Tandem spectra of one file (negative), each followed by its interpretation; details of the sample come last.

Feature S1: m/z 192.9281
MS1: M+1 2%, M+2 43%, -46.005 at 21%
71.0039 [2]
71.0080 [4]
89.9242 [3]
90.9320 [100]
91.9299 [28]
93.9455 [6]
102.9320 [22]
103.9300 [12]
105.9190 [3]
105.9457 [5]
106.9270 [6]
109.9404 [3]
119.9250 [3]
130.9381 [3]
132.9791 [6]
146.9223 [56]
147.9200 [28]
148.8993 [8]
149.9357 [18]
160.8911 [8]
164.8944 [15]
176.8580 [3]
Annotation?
Reads as inorganic or metal-containing ion. Estimated probability 0.80. tR 20.8 min. CE 21.5.

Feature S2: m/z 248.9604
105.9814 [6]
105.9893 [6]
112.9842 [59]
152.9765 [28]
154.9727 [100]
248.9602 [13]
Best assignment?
Reads as inorganic or metal-containing ion. Estimated probability 0.80. tR 20.9 min. CE 21.5.

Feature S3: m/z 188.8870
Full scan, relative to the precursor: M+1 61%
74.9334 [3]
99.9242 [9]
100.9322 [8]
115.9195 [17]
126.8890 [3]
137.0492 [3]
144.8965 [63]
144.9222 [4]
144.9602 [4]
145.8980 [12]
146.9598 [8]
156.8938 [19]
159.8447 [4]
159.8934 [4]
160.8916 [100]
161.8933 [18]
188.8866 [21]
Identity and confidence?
Reads as inorganic or metal-containing ion. Estimated probability 0.80. tR 20.9 min. CE 21.5.

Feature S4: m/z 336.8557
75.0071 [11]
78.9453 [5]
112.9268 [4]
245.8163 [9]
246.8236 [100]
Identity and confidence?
Reads as inorganic or metal-containing ion. This scan alone may not settle the call. Estimated probability 0.78. tR 20.8 min. CE 21.5.

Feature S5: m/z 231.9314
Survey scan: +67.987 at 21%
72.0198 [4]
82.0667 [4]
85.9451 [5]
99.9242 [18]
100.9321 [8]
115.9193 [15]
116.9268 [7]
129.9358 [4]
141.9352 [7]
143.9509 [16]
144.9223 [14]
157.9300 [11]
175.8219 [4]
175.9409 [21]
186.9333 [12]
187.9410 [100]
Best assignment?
Reads as inorganic or metal-containing ion. Estimated probability 0.80. tR 20.9 min. CE 21.5.

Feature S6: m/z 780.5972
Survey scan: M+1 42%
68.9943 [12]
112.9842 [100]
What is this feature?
Ion formula probably C43H83NNaO9-. This ion alone may not settle the call. tR 20.9 min. CE 21.5.

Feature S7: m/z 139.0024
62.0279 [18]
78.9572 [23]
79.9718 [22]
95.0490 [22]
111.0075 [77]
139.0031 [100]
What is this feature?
Reads as inorganic or metal-containing ion. This scan alone may not settle the call. Estimated probability 0.78. The spectrum may be mixed. tR 21.0 min. CE 21.5.

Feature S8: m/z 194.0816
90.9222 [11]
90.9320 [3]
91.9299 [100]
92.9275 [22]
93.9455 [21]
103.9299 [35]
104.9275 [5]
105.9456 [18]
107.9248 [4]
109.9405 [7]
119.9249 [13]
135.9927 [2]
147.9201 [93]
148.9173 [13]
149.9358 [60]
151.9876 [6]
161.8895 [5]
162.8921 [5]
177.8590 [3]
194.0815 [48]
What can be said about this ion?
Reads as inorganic or metal-containing ion. Estimated probability 0.80. The spectrum may be mixed. tR 20.9 min. CE 21.5.

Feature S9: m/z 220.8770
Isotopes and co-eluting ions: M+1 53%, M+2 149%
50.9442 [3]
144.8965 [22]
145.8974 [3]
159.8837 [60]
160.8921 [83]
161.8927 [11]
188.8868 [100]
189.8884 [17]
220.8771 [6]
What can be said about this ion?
Reads as inorganic or metal-containing ion. Estimated probability 0.80. tR 20.8 min. CE 21.5.

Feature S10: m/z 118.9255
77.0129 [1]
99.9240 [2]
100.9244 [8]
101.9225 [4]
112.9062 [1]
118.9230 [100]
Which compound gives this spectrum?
Reads as inorganic or metal-containing ion. Estimated probability 0.80. The spectrum may be mixed. tR 20.9 min. CE 21.5.

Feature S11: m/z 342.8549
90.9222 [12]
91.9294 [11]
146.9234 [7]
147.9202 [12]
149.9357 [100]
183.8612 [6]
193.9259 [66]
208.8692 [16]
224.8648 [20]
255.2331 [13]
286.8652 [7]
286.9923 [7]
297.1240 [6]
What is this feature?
Reads as inorganic or metal-containing ion. Estimated probability 0.80. tR 21.0 min. CE 21.5.

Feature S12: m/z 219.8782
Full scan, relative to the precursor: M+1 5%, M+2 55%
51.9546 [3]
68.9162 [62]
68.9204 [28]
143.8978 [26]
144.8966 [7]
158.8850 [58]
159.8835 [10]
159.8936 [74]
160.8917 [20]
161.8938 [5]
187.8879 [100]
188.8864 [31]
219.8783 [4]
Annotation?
Reads as inorganic or metal-containing ion. Estimated probability 0.80. tR 20.8 min. CE 21.5.

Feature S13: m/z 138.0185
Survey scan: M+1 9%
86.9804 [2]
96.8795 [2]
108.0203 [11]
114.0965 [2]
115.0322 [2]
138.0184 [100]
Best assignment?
Reads as inorganic or metal-containing ion. This scan alone may not settle the call. Estimated probability 0.78. tR 20.9 min. CE 21.5.

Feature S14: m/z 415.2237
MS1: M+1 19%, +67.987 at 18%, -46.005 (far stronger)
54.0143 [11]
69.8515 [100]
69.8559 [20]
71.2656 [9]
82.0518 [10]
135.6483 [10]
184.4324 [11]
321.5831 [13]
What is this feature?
Ion formula probably C23H31N2O5-. This scan alone may not settle the call. Much of the strong signal is not assigned to this ion. tR 20.8 min. CE 21.5.

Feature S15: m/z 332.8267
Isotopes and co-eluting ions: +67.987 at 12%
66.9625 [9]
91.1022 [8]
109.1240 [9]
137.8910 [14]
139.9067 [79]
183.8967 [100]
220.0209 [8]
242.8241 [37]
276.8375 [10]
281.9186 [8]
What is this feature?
Reads as inorganic or metal-containing ion. Estimated probability 0.80. tR 20.9 min. CE 21.5.

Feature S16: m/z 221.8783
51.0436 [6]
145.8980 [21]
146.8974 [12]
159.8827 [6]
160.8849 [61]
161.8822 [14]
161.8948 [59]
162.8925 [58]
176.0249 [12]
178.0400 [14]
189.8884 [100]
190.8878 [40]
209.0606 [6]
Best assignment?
Reads as inorganic or metal-containing ion. Estimated probability 0.80. tR 20.8 min. CE 21.5.

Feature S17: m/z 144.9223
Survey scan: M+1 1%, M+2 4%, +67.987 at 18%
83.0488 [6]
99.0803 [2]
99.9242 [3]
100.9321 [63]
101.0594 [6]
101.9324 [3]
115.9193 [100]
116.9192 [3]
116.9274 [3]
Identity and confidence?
Reads as inorganic or metal-containing ion. Estimated probability 0.80. tR 20.8 min. CE 21.5.

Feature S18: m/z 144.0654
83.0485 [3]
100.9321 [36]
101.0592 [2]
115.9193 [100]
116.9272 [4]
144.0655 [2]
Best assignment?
Reads as inorganic or metal-containing ion. Estimated probability 0.80. tR 20.8 min. CE 21.5.

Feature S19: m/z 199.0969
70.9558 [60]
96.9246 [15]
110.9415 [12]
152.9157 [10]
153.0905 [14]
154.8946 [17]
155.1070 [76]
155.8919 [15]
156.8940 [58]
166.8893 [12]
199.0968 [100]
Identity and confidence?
Mass differences fit CO2 to 155.1070. Formula: undetermined. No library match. The spectrum may be mixed. tR 21.0 min. CE 21.5.

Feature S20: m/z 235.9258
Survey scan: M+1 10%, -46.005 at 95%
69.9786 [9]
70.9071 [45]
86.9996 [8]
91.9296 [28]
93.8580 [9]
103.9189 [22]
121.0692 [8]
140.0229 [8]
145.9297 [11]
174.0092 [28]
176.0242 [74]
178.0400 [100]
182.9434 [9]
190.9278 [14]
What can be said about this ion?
Reads as inorganic or metal-containing ion. This scan alone may not settle the call. Estimated probability 0.78. tR 21.0 min. CE 21.5.

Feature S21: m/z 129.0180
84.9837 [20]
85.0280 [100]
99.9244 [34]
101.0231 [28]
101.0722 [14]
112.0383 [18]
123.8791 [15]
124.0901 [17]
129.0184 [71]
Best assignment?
Reads as inorganic or metal-containing ion. This scan alone may not settle the call. Estimated probability 0.78. The spectrum may be mixed. tR 20.9 min. CE 21.5.

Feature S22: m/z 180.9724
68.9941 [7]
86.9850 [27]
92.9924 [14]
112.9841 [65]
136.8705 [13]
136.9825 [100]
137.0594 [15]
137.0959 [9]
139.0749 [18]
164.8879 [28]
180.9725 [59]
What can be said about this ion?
Reads as inorganic or metal-containing ion. Estimated probability 0.80. The spectrum may be mixed. tR 20.9 min. CE 21.5.

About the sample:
Species: Solanum lycopersicum
Mass spectrometer: Thermo Q Exactive Plus Orbitrap
This injection: material: roots; extract: isopropanol/chloroform/methanol lipid extraction; method: C30 reversed phase, negative mode; treatment: control (no waterlogging); strain: Moneymaker; chromatography: Reversed phase; Thermo Accucore C30 (150 x 2.1mm,2.6um)
Data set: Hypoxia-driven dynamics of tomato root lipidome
